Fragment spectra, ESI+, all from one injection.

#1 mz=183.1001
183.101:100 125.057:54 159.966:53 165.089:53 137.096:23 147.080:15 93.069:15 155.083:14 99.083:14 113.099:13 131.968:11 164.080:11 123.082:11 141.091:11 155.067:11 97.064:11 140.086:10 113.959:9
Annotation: Best ion formula, uncertain: C10H15O3+. A better scan would help confirm this. Observed at 52 s.

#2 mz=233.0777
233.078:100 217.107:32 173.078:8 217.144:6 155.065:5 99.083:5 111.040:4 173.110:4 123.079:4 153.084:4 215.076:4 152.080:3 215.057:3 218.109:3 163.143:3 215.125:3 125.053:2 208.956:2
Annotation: Best ion formula, uncertain: C11H14NaO4+. Another ion of the same compound would help confirm this. Observed at 52 s.

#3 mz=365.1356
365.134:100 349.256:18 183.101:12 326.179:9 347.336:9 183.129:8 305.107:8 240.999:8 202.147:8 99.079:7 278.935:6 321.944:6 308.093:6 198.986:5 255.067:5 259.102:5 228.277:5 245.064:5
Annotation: The ion is C20H22NaO5+. Another ion of the same compound would help confirm this. Observed at 55 s.

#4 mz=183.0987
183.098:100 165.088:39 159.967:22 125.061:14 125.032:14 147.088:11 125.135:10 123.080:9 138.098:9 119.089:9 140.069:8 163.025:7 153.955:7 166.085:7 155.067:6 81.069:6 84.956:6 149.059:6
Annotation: Neutral losses: H2O to 165.088, C2H4 to 155.067. Observed at 56 s.

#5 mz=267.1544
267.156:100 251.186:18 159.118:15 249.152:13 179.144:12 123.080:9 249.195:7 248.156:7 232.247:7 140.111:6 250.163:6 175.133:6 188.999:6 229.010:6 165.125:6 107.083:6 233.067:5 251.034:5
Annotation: Best ion formula, uncertain: C13H24NaO4+. A better scan would help confirm this. Observed at 57 s.

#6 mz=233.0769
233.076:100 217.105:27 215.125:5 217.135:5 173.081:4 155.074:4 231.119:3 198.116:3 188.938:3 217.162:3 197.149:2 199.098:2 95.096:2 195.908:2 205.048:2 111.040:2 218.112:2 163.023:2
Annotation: Best ion formula, uncertain: C11H14NaO4+. Another ion of the same compound would help confirm this. Observed at 58 s.

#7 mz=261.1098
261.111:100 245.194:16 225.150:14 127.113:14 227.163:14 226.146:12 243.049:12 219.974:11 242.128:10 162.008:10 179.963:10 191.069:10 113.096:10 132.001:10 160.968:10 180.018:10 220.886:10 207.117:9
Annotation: Best ion formula, uncertain: C13H18NaO4+. Another ion of the same compound would help confirm this. Observed at 59 s.

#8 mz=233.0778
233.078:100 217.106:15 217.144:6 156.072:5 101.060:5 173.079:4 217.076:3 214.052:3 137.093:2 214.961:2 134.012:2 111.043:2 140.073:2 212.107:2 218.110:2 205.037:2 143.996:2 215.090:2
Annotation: Best ion formula, uncertain: C11H14NaO4+. Another ion of the same compound would help confirm this. Observed at 60 s.

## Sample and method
Mass spectrometer: maXis
Run type: blank
Dataset: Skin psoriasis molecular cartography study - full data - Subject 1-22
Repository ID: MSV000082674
